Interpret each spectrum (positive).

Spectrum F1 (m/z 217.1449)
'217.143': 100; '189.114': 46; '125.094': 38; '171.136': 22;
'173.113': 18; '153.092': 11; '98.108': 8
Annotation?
Composition C11H21O4+; not identified further. A better scan would help confirm this. Retention 4.3 min.

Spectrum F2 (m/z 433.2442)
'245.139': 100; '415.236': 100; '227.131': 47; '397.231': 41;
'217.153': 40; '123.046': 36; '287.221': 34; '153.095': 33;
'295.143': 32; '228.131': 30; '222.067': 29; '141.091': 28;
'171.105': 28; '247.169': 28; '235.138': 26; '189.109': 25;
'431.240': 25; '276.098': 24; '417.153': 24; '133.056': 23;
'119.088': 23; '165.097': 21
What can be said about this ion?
Composition C21H37O9+; not identified further. A better scan would help confirm this. Retention 4.3 min.

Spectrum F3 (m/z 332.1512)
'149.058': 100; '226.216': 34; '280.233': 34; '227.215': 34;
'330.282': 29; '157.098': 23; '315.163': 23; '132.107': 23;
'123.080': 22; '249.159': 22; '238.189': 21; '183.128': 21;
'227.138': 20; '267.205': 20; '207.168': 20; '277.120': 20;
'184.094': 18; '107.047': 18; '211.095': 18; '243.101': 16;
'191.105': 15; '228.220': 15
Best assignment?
Ion formula probably C18H22NO5+. A better scan would help confirm this. Some main peaks are unassigned, so the spectrum may be mixed. Retention 4.3 min.

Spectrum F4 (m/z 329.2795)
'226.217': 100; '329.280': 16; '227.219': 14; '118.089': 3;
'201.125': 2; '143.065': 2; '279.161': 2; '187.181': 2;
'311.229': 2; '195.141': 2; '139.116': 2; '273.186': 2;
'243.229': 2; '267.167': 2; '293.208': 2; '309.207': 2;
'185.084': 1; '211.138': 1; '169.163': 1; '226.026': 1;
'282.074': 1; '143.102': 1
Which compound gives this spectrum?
C18H37N2O3+; most likely C18H36N2O3 as [M+H]+. No structure assigned. A better scan would help confirm this. (p = 0.75). Retention 4.3 min.
Annotated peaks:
- 329.280 C18H37N2O3+ (precursor)
- 226.217 C14H28NO+

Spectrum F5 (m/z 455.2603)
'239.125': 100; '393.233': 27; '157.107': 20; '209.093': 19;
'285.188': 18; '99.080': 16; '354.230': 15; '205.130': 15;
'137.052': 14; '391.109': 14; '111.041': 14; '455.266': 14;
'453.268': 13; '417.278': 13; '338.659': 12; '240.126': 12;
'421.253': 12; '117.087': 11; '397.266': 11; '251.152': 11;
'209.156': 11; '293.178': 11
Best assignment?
Composition C22H40NaO8+; not identified further. A better scan would help confirm this. Retention 4.3 min.

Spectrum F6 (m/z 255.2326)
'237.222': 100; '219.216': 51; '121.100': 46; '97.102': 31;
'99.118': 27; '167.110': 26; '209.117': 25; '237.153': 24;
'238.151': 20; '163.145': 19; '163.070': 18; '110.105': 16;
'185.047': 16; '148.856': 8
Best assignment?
C16H31O2+; most likely C16H30O2 as [M+H]+. No structure assigned. Retention 4.3 min.

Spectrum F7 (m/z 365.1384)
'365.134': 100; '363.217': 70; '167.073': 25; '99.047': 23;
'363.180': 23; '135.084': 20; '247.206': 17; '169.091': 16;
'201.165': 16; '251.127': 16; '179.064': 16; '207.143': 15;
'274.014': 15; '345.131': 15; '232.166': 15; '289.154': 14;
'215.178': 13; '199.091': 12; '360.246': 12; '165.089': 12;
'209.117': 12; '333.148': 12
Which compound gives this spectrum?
Precursor loses HF to 345.131. No formula scored well. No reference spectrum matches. Retention 4.4 min.

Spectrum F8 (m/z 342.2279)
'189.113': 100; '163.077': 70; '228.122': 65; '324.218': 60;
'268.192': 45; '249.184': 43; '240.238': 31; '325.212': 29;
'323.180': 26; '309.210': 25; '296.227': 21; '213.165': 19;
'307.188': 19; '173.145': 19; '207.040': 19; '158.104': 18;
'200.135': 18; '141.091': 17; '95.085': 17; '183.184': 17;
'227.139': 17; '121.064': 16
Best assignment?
Precursor loses H2O to 324.218. Small ions: 95.085 C7H11+. No formula scored well. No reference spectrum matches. Retention 4.5 min.

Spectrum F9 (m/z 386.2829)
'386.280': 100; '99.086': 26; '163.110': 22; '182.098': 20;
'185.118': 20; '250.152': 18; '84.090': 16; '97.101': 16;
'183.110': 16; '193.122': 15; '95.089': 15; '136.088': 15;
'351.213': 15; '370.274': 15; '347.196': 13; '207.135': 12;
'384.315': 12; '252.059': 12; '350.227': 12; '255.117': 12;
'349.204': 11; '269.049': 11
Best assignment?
Ion formula probably C23H36N3O2+. A better scan would help confirm this. Some main peaks are unassigned, so the spectrum may be mixed. Retention 4.5 min.

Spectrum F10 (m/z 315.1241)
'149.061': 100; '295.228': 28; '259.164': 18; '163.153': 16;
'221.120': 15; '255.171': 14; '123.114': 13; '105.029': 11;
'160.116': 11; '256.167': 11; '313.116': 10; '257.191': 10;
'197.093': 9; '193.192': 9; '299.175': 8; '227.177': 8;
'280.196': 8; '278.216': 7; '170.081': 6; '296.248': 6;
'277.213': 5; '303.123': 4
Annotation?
Ion formula probably C18H19O5+. A better scan would help confirm this. Some main peaks are unassigned, so the spectrum may be mixed. Retention 4.5 min.

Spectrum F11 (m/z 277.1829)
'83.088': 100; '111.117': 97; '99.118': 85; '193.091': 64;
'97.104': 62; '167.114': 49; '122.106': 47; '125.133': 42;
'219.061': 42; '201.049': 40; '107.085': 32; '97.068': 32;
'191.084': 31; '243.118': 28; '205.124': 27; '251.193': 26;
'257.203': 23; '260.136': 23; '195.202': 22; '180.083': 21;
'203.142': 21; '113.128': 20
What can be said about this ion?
Ion formula probably C14H29O3S+. Retention 4.5 min.

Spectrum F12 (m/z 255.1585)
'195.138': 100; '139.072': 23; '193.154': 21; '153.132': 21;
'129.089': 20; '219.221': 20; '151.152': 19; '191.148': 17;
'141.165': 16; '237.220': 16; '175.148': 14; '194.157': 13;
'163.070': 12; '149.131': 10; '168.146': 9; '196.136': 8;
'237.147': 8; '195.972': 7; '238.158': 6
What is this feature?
Precursor loses C2H4O2 to 195.138. Formula candidates: C14H23O4+ (25% of fragment height). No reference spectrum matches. Retention 4.5 min.

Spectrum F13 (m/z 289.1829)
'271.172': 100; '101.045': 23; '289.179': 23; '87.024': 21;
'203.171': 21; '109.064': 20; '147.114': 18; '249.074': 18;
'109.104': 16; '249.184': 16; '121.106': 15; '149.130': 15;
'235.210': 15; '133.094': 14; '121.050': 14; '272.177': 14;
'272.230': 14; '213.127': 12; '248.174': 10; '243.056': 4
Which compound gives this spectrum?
Ion formula probably C15H29O3S+. A better scan would help confirm this. Some main peaks are unassigned, so the spectrum may be mixed. Retention 4.5 min.

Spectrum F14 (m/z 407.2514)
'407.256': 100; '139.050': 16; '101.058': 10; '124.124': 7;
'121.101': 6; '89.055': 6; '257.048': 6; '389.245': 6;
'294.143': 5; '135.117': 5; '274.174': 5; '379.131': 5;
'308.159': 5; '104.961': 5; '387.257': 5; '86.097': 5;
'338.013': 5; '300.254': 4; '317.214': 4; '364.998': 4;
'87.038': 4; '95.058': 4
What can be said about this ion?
Small ions: 135.117 C10H15+, 121.101 C9H13+, 86.097 C5H12N+. Commonly read as 86.097 (leucine or isoleucine immonium), though other structures fit. Formula candidates: C22H35N2O5+ (49% of fragment height). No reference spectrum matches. Retention 4.6 min.

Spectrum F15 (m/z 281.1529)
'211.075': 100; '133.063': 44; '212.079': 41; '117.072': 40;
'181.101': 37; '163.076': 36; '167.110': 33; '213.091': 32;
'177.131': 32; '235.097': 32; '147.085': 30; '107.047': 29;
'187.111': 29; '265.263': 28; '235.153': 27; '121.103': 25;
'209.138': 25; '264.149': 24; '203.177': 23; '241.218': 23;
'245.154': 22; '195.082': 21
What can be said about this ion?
Precursor loses C5H8 to 213.091. No formula scored well. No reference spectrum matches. Retention 4.6 min.

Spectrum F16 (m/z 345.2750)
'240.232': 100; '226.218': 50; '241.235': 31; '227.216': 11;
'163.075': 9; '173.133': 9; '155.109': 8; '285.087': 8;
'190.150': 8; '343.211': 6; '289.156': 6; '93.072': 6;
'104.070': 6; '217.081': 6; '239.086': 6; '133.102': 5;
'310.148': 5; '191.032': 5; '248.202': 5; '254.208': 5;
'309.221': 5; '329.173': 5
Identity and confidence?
Tentatively CCCCCCCCCCCC(=O)NCCN(CCO)CC(=O)O or a related isomer (C18H36N2O4, [M+H]+). A better scan would help confirm this. (p = 0.62). Retention 4.6 min.
Candidates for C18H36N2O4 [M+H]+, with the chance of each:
- CCCCCCCCCCCC(=O)NCCN(CCO)CC(=O)O 0.62
- other 0.38
Annotated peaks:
- 248.202 C16H26NO+ loss of C2H11NO3
- 240.232 C15H30NO+
- 226.218 C14H28NO+
- 173.133 C13H17+
- 163.075 C10H11O2+
- 133.102 C10H13+
- 104.070 C4H10NO2+

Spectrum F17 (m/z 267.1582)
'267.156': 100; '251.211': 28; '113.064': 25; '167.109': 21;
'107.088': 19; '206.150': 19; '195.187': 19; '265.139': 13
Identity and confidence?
Composition C15H23O4+; not identified further. A better scan would help confirm this. Retention 4.6 min.

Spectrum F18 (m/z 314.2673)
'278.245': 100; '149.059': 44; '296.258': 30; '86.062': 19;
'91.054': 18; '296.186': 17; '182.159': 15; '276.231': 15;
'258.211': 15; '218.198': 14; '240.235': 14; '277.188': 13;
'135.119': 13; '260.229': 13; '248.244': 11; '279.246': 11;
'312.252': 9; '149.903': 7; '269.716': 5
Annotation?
Ion formula probably C18H36NO3+. Retention 4.6 min.

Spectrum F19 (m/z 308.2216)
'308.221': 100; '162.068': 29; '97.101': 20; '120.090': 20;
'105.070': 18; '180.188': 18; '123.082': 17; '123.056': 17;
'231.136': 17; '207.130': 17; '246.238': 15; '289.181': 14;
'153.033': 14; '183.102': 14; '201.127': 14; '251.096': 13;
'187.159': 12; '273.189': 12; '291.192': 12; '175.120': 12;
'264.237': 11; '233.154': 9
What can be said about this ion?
Ion formula probably C18H30NO3+. Retention 4.7 min.

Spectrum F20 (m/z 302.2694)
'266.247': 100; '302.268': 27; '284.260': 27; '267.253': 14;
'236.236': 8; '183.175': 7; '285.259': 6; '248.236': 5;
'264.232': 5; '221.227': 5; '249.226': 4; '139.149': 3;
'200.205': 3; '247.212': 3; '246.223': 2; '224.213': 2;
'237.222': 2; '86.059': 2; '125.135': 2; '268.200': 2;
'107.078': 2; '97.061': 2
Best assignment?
A weak lead: SPB 17:1;O3, C17H35NO3, [M+H]+. (p = 0.66). Retention 4.7 min.
Annotated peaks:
- 302.268 C17H36NO3+ (precursor)
- 284.260 C17H34NO2+ loss of H2O
- 266.247 C17H32NO+ loss of 2 H2O
- 248.236 C17H30N+ loss of 3 H2O
- 236.236 C16H30N+ loss of CH6O3
- 221.227 C16H29+ loss of CH7NO3
- 183.175 C12H23O+

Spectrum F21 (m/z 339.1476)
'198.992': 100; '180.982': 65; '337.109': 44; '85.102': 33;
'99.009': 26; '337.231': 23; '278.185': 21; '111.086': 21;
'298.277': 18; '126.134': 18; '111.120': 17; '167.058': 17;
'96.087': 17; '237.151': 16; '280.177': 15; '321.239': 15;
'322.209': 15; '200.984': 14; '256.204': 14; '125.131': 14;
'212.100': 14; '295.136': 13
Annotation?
Small ions: 85.102 C6H13+. No formula scored well. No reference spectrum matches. Retention 4.7 min.

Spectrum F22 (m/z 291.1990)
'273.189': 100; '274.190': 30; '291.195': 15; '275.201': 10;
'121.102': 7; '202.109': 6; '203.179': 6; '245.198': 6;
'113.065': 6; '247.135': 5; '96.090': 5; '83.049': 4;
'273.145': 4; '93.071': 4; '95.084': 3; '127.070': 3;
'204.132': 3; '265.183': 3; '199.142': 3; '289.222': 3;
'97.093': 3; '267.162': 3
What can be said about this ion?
C15H31O3S+; most likely C15H30O3S as [M+H]+. No structure assigned. A better scan would help confirm this. (p = 0.80). Retention 4.7 min.
Annotated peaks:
- 273.189 C15H29O2S+ loss of H2O
- 247.135 C12H23O3S+ loss of C3H8
- 203.179 C15H23+ loss of H8O3S
- 121.102 C9H13+

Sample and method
Species: Homo sapiens
Acquired on: maXis
Preparation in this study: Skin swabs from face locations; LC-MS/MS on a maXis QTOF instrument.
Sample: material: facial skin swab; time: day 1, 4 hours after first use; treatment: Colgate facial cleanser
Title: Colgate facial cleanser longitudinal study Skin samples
Keywords: Facial cleanser, skin, temporal
